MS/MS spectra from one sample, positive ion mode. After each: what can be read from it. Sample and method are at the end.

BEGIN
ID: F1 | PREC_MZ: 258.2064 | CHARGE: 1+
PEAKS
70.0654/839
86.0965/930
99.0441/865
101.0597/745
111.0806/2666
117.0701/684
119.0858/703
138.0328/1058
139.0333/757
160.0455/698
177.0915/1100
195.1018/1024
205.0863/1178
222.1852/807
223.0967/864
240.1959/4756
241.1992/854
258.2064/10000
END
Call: Losses from the precursor: H2O to 240.1959, 2 H2O to 222.1852. Assigned ions: 240.1959 C14H26NO2+, 222.1852 C14H24NO+, 111.0806 C7H11O+, 99.0441 C5H7O2+, 86.0965 C5H12N+, 70.0654 C4H8N+. Ion formula probably C14H28NO3+. RT = 2.6 min

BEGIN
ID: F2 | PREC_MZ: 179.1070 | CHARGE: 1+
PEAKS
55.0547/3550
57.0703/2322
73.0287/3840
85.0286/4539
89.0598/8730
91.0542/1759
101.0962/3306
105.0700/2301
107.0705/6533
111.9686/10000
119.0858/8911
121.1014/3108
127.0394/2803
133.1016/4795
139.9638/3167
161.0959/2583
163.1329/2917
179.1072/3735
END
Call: Losses from the precursor: H2O to 161.0959, CH2O2 to 133.1016, C2H4O2 to 119.0858. Small ions: 133.1016 C10H13+, 119.0858 C9H11+, 85.0286 C4H5O2+. No formula scored well. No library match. RT = 2.7 min

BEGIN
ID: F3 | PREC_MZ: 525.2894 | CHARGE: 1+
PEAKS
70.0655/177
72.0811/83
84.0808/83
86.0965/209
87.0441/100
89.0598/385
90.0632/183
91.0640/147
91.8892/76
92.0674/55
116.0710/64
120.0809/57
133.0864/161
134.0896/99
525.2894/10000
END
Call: Small ions: 89.0598 C4H9O2+, 86.0965 C5H12N+, 70.0655 C4H8N+. No formula scored well. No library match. RT = 2.7 min

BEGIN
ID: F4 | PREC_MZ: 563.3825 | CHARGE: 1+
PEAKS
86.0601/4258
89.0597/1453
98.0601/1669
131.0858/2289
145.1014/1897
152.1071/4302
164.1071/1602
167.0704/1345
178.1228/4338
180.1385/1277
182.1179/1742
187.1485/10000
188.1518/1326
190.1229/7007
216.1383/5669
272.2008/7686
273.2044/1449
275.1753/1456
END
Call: Small ions: 152.1071 C9H14NO+, 131.0858 C10H11+, 86.0601 C4H8NO+. Candidate ion formulas, none certain: C28H56N2O7P+, score 0.82; C33H52N2NaO4+, score 0.17. Top candidate: [M+H]+ of C28H55N2O7P. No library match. RT = 2.6 min

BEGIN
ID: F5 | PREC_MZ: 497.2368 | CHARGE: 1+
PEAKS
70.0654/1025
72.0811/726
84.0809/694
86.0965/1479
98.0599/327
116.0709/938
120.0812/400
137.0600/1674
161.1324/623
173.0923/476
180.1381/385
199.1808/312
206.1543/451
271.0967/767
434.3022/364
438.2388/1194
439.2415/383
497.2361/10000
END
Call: Small ions: 137.0600 C8H9O2+, 86.0965 C5H12N+, 70.0654 C4H8N+. No formula scored well. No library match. RT = 2.6 min

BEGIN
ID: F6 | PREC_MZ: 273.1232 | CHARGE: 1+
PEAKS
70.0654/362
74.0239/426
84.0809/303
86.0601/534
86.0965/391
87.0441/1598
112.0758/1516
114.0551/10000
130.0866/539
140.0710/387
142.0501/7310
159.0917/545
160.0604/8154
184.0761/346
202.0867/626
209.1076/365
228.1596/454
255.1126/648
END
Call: Ion formula probably C15H17N2O3+. This spectrum alone may not be enough to confirm it. RT = 2.4 min

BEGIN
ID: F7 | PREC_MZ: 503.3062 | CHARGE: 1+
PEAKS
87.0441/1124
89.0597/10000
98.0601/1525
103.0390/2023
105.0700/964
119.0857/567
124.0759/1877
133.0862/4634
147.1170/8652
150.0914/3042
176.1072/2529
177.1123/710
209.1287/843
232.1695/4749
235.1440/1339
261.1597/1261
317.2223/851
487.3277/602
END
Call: [M+H]+ of C22H46O12, probably undecaethylene glycol, OCCOCCOCCOCCOCCOCCOCCOCCOCCOCCOCCO. Likely class: Organooxygen compounds. RT = 2.7 min.
Chance of each structure for C22H46O12 [M+H]+: undecaethylene glycol, OCCOCCOCCOCCOCCOCCOCCOCCOCCOCCOCCO (0.83); none of these (0.17)

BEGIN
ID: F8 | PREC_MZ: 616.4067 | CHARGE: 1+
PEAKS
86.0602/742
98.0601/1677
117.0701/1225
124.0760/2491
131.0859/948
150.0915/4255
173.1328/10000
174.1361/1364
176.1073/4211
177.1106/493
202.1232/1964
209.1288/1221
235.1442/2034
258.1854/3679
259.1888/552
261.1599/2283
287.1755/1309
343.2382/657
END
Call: Small ions: 173.1328 C13H17+, 150.0915 C9H12NO+, 124.0760 C7H10NO+. No formula scored well. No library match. RT = 2.7 min

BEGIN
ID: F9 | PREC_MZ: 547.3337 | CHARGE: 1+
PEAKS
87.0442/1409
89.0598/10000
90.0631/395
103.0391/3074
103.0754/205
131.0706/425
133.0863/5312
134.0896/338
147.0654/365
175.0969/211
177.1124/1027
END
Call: [M+H]+ of C24H50O13, probably dodecaethylene glycol, OCCOCCOCCOCCOCCOCCOCCOCCOCCOCCOCCOCCO. Likely class: Organooxygen compounds. RT = 2.7 min.
Chance of each structure for C24H50O13 [M+H]+: dodecaethylene glycol, OCCOCCOCCOCCOCCOCCOCCOCCOCCOCCOCCOCCO (0.82); none of these (0.18)

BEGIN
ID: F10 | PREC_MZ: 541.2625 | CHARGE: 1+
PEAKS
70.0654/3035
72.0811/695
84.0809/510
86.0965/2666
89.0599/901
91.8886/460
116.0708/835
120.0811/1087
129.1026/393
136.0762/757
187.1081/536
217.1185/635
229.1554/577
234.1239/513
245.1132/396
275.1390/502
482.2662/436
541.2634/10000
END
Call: Small ions: 120.0811 C8H10N+, 86.0965 C5H12N+, 70.0654 C4H8N+. Candidate ion formulas, none certain: C23H37N6O9+, score 0.09. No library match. RT = 2.7 min

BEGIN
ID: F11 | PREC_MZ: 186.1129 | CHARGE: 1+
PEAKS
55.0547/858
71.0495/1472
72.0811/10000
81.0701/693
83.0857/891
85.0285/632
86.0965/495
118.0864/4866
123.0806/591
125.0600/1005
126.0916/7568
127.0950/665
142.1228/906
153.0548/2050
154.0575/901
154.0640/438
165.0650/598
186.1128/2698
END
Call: Losses from the precursor: C2H4O2 to 126.0916. Likely formula C9H15NO3 ([M+H]+, ion C9H16NO3+). RT = 2.6 min

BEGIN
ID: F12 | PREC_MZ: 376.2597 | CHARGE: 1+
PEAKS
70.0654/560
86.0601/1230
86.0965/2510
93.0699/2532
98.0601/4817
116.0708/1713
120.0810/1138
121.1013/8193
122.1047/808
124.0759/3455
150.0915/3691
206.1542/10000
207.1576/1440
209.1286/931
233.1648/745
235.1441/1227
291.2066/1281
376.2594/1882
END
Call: Ion formula probably C21H34N3O3+. This ion alone may not settle the call. RT = 2.6 min

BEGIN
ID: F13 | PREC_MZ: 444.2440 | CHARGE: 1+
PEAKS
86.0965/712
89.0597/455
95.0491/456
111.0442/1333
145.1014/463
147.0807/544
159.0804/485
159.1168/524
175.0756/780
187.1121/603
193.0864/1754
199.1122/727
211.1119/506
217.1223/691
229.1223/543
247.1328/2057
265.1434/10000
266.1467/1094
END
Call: Likely formula C18H34O11 ([M+NH4]+, ion C18H38NO11+). Likely class: Carboxylic acids and derivatives. A better scan would help confirm this. RT = 2.5 min.
Chance of each structure for C18H34O11 [M+NH4]+: CCOC(=O)COCCOCCOCCOCCOCCOCCOCC(=O)O (in silico) (0.10); COC(=O)COCCOCCOCCOCCOCCOCCOCC(=O)OC (0.04); COC(=O)CCOCCOCCOCCOCCOCCOCCOCC(=O)O (0.04); none of these (0.82)

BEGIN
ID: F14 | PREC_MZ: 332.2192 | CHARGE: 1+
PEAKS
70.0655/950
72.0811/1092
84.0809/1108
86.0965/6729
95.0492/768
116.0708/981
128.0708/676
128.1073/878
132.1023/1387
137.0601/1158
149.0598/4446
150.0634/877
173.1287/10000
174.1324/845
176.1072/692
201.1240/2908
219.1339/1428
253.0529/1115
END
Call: Ion formula probably C15H30N3O5+. A better scan would help confirm this. RT = 2.6 min

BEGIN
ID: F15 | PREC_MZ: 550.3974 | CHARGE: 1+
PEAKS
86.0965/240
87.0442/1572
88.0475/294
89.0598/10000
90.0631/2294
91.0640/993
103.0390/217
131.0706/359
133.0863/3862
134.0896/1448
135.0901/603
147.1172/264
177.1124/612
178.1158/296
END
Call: Small ions: 133.0863 C6H13O3+, 89.0598 C4H9O2+, 87.0442 C4H7O2+. No formula scored well. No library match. RT = 2.7 min

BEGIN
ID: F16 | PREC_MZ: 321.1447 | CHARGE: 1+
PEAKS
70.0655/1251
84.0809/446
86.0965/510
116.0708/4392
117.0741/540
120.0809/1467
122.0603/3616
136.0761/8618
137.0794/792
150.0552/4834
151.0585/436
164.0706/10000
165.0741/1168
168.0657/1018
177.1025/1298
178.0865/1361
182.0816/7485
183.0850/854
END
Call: Ion formula probably C16H21N2O5+. This ion alone may not settle the call. RT = 2.6 min

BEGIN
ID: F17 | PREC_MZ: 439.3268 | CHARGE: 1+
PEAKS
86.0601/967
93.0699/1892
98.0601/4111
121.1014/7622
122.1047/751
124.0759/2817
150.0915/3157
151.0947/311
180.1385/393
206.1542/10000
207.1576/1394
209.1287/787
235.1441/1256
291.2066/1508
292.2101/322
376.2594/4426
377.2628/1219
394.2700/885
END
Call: Small ions: 150.0915 C9H12NO+, 121.1014 C9H13+, 98.0601 C5H8NO+. No formula scored well. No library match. RT = 2.6 min

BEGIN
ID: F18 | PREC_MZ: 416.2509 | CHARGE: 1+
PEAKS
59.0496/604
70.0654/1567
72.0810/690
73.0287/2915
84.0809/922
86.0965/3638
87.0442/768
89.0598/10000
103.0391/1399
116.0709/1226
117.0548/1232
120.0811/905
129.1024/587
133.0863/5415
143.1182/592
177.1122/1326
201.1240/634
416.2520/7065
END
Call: Small ions: 133.0863 C6H13O3+, 89.0598 C4H9O2+, 86.0965 C5H12N+. Candidate ion formulas, none certain: C18H34N5O6+, score 0.25. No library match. RT = 2.7 min

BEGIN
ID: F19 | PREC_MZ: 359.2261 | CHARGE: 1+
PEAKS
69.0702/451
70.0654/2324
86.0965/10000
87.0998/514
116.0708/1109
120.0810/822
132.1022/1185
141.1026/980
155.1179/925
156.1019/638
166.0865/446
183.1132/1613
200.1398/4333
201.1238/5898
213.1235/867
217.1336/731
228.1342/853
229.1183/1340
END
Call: Small ions: 132.1022 C6H14NO2+, 86.0965 C5H12N+, 70.0654 C4H8N+. No formula scored well. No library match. RT = 2.6 min

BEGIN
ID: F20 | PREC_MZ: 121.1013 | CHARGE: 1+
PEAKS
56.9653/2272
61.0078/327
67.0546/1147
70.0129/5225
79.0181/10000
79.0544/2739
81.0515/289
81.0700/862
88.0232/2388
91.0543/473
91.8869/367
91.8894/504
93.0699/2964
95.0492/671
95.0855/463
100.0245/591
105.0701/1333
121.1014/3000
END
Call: Losses from the precursor: C2H4 to 93.0699, C3H6 to 79.0544. Ion formula C9H13+; adduct and structure open. A better scan would help confirm this. Some main peaks are unassigned, so the spectrum may be mixed. RT = 2.6 min

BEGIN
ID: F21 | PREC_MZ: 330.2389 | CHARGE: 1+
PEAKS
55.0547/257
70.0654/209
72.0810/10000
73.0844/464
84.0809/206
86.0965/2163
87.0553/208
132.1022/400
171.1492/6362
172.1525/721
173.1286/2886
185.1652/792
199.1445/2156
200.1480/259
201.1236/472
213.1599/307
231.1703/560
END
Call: Likely formula C16H31N3O4 ([M+H]+, ion C16H32N3O4+). RT = 2.5 min.
Chance of each structure for C16H31N3O4 [M+H]+: Val-Val-Leu, CC(C)CC(NC(=O)C(NC(=O)C(N)C(C)C)C(C)C)C(=O)O (0.29); Val-Val-Ile, CCC(C)C(NC(=O)C(NC(=O)C(N)C(C)C)C(C)C)C(=O)O (0.18); none of these (0.53)

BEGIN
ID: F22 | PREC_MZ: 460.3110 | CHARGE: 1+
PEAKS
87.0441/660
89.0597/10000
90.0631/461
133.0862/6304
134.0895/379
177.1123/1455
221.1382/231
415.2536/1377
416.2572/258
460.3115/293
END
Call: Losses from the precursor: C2H7N to 415.2536. Assigned ions: 177.1123 C8H17O4+, 133.0862 C6H13O3+, 89.0597 C4H9O2+. Tentatively PEG-10EO, CCOCCOCCOCCOCCOCCOCCOCCOCCOCCO (C20H42O10, [M+NH4]+). Likely class: Organooxygen compounds. RT = 2.5 min.
Chance of each structure for C20H42O10 [M+NH4]+: PEG-10EO, CCOCCOCCOCCOCCOCCOCCOCCOCCOCCO (0.55); none of these (0.45)

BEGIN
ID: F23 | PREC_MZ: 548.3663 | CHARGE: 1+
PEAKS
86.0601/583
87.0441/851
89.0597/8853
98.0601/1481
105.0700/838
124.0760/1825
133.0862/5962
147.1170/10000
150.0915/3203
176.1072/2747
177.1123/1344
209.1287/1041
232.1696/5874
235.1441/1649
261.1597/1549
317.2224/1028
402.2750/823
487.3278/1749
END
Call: Ion formula probably C24H54NO12+. Likely class: Organooxygen compounds. A better scan would help confirm this. RT = 2.7 min

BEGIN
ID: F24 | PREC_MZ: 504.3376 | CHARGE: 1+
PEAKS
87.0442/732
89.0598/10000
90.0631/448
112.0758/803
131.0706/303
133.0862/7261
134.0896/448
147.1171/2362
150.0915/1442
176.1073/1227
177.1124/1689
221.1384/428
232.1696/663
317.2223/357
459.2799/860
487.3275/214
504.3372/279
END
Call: [M+NH4]+ of C22H46O11; a weak lead is OCCOCCOCCOCCOCCCCOCCOCCOCCOCCOCCO or something close to it. Likely class: Organooxygen compounds. RT = 2.6 min.
Chance of each structure for C22H46O11 [M+NH4]+: CCOCCOCCOCCOCCOCCOCCOCCOCCOCCOCCO (0.30); OCCOCCOCCOCCOCCCCOCCOCCOCCOCCOCCO (0.09); none of these (0.61)

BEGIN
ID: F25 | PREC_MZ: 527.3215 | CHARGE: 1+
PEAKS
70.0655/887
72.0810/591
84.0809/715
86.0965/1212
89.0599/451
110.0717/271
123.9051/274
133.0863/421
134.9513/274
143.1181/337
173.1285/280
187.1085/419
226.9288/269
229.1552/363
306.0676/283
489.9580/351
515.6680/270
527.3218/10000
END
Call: Small ions: 86.0965 C5H12N+, 84.0809 C5H10N+, 70.0655 C4H8N+. No formula scored well. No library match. RT = 2.7 min

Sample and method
Sample origin: Homo sapiens
MS platform: Q Exactive
Study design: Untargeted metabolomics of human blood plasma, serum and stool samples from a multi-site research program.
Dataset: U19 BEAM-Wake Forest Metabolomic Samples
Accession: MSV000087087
